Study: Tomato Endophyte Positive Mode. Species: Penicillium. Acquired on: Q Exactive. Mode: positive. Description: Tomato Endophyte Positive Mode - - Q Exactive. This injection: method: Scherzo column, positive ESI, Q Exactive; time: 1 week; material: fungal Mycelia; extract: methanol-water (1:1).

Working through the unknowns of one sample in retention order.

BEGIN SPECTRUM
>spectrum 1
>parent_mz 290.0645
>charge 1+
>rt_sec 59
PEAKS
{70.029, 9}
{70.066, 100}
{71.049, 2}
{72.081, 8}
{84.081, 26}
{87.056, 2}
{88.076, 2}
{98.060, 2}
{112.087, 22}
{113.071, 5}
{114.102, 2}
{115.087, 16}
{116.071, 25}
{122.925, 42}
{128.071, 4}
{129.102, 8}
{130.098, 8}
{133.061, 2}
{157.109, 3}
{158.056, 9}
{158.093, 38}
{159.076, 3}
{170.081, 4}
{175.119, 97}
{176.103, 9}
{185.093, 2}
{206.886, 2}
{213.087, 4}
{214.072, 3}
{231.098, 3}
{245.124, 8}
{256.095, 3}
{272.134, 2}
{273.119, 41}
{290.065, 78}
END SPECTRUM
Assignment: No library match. No formula scored well. By mass alone: 158.093 C6H12N3O2+, 84.081 C5H10N+, 70.066 C4H8N+. Possible markers: 84.081 (lysine or pipecolate immonium), 70.066 (proline immonium).

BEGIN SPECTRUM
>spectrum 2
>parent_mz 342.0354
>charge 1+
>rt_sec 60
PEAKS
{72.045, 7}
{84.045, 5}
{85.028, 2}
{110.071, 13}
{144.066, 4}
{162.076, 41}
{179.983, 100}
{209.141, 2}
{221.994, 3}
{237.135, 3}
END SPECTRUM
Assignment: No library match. No formula scored well. Mass differences fit C6H10O5 to 179.983. By mass alone: 162.076 C6H12NO4+, 110.071 C5H8N3+, 72.045 C3H6NO+.

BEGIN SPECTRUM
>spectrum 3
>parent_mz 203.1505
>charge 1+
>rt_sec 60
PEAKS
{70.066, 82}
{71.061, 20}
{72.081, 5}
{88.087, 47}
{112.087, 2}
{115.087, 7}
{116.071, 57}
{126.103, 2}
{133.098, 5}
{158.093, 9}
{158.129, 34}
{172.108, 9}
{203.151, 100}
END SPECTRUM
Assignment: Peaks explained: 116.071 C5H10NO2+, 70.066 C4H8N+. [M+H]+ of C8H18N4O2; best candidate, uncertain: Symmetric dimethylarginine, CN=C(NC)NCCCC(N)C(=O)O. Class: Carboxylic acids and derivatives.
Chance of each structure for C8H18N4O2 [M+H]+: Symmetric dimethylarginine, CN=C(NC)NCCCC(N)C(=O)O, p=53%; N,N-dimethylarginine, [H]N=C(NCCCC(N)C(=O)O)N(C)C, p=12%; none of these, p=35%

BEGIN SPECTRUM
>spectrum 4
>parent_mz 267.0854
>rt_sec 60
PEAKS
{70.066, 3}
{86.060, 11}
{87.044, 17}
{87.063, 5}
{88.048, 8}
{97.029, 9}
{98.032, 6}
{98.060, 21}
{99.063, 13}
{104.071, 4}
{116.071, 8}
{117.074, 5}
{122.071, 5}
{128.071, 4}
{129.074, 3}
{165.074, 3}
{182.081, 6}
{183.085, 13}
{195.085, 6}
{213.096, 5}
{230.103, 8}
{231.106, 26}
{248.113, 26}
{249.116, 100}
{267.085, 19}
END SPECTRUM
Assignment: Ion formula C9H16KN4O3+; adduct and structure open. This ion alone may not settle the call. Some main peaks are unassigned, so the spectrum may be mixed.

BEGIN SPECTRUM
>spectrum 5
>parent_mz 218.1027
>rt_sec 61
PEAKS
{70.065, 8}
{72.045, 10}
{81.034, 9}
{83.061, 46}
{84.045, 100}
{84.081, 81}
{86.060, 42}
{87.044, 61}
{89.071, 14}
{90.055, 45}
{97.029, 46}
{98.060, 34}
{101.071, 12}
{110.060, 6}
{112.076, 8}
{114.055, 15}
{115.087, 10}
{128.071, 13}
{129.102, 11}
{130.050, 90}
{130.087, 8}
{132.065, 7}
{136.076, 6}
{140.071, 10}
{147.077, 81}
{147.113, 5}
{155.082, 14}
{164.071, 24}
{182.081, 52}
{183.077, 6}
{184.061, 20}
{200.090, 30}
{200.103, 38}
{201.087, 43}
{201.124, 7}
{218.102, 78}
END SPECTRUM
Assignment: Main product ions: 130.050 C5H8NO3+, 84.045 C4H6NO+. Best ion formula, uncertain: C9H16NO5+.

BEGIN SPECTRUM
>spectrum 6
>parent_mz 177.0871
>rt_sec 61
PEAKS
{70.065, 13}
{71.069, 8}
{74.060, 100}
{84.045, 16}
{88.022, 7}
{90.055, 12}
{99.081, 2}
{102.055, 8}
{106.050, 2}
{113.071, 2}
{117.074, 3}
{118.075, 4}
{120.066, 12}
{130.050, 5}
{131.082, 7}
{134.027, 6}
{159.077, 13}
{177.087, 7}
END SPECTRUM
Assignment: Peaks explained: 159.077 C6H11N2O3+, 84.045 C4H6NO+, 74.060 C3H8NO+, 70.065 C4H8N+. Tentatively Glycyl-dl-threonine, CC(O)C(NC(=O)CN)C(=O)O or a related isomer (C6H12N2O4, [M+H]+). Class: Carboxylic acids and derivatives.
Chance of each structure for C6H12N2O4 [M+H]+: Glycyl-dl-threonine, CC(O)C(NC(=O)CN)C(=O)O, p=61%; none of these, p=39%

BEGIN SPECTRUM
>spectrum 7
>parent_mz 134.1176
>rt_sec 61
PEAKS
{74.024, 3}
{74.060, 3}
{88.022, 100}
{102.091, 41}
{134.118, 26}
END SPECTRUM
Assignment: C6H16NO2+; most likely C6H15NO2 as [M+H]+. No structure assigned. Some main peaks are unassigned, so the spectrum may be mixed.

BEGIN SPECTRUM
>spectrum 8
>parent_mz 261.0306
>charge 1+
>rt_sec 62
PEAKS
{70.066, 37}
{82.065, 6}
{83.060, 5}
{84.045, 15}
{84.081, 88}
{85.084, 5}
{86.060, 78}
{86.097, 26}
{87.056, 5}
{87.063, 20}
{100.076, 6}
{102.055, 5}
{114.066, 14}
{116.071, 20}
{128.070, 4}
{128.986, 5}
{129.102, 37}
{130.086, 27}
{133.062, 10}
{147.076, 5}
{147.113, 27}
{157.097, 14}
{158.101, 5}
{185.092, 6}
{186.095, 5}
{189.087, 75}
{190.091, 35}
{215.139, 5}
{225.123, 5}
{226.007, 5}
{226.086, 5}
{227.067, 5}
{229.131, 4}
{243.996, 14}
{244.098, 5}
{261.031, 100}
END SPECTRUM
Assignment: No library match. No formula scored well. By mass alone: 86.060 C4H8NO+, 84.045 C4H6NO+, 70.066 C4H8N+. Possible markers: 84.045 (glutamate or glutamine fragment), 70.066 (proline immonium).

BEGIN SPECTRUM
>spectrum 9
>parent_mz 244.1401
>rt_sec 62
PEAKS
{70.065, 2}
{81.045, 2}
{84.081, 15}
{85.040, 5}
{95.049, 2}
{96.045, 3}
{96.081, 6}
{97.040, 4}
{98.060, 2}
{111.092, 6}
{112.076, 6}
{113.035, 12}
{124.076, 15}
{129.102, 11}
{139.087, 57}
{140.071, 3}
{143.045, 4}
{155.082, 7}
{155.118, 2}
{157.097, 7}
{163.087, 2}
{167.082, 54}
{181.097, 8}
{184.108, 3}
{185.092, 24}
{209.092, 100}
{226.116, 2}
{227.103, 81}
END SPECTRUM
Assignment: C9H18N5O3+; most likely C9H17N5O3 as [M+H]+. No structure assigned. This scan alone may not settle the call.

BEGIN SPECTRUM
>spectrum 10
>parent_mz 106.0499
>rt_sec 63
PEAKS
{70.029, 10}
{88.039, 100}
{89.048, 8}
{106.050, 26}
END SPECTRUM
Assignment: Peaks explained: 88.039 C3H6NO2+, 70.029 C3H4NO+. [M+H]+ of C3H7NO3, probably SERINE, NC(CO)C(=O)O. Class: Carboxylic acids and derivatives.
Chance of each structure for C3H7NO3 [M+H]+: SERINE, NC(CO)C(=O)O, p=75%; Isoserine, NCC(O)C(=O)O, p=3%; none of these, p=22%

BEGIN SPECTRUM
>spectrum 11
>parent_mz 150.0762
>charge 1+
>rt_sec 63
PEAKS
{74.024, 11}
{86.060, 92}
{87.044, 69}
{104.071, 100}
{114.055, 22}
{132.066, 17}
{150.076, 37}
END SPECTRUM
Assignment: Assigned ions: 104.071 C4H10NO2+, 86.060 C4H8NO+. [M+H]+ of C5H11NO4; best candidate, uncertain: NC(CC(O)CO)C(=O)O. Class: Carboxylic acids and derivatives.
Chance of each structure for C5H11NO4 [M+H]+: NC(CC(O)CO)C(=O)O, p=65%; 2-amino-4,4-dihydroxy-3-methylbutanoic acid, CC(C(O)O)C(N)C(=O)O, p=6%; none of these, p=29%

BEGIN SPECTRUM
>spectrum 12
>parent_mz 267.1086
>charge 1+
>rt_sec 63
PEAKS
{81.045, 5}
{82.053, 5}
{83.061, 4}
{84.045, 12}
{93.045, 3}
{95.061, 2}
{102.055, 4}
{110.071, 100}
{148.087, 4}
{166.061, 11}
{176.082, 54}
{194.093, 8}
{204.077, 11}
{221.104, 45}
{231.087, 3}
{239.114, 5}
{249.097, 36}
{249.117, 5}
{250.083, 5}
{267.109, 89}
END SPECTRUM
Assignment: Fragment formulas: 221.104 C10H13N4O2+, 176.082 C9H10N3O+, 110.071 C5H8N3+, 84.045 C4H6NO+. Tentatively O=C1CCC(C(=O)NC(Cc2cnc[nH]2)C(=O)O)N1 or a related isomer (C11H14N4O4, [M+H]+).
Chance of each structure for C11H14N4O4 [M+H]+: O=C1CCC(C(=O)NC(Cc2cnc[nH]2)C(=O)O)N1, p=60%; none of these, p=40%

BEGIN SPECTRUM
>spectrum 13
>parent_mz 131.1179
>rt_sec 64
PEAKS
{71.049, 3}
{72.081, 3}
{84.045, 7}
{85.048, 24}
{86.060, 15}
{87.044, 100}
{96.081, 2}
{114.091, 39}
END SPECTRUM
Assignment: Ion formula C6H15N2O+; adduct and structure open. This scan alone may not settle the call. Some main peaks are unassigned, so the spectrum may be mixed.

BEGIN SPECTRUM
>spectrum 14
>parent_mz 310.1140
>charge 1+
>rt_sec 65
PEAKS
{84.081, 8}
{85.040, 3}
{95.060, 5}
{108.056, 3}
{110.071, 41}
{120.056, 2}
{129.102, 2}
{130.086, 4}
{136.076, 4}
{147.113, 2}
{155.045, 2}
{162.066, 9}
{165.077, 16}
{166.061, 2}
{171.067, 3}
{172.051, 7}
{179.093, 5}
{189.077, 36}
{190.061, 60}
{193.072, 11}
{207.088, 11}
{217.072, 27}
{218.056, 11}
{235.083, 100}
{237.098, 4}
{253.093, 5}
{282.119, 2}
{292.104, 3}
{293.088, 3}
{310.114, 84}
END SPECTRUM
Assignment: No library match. Tentative formulas, best first: C12H16N5O5+, score 0.81. The first would be C12H15N5O5 as [M+H]+. If C12H16N5O5+: fragments: 235.083 C10H11N4O3+, 190.061 C9H8N3O2+, 110.071 C5H8N3+. Mass differences fit C2H5NO2 to 235.083.

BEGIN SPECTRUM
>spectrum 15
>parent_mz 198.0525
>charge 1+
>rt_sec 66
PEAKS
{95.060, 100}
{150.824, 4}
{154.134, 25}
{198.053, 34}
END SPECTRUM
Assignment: Ion formula C5H13NO5P+; adduct and structure open. This ion alone may not settle the call. Some main peaks are unassigned, so the spectrum may be mixed.

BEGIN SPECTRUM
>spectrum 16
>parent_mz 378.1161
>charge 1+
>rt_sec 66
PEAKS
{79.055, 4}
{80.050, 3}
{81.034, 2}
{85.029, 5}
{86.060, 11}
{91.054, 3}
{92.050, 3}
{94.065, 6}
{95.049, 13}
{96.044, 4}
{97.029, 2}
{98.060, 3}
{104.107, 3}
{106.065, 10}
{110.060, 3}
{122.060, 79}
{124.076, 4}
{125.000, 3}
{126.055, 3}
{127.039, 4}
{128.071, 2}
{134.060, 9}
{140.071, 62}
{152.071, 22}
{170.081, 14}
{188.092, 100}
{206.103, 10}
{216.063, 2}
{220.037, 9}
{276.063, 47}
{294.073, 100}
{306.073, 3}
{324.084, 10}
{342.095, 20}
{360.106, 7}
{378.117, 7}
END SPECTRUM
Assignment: Fragment formulas: 294.073 C10H17NO7P+, 188.092 C8H14NO4+, 122.060 C7H8NO+. Best ion formula, uncertain: C11H25NO11P+.
Chance of each structure for C11H24NO11P [M+H]+: O=P(O)(OCCNC1C(O)OC(CO)C(O)C1O)OCC(O)CO (in silico), p=15%; none of these, p=85%
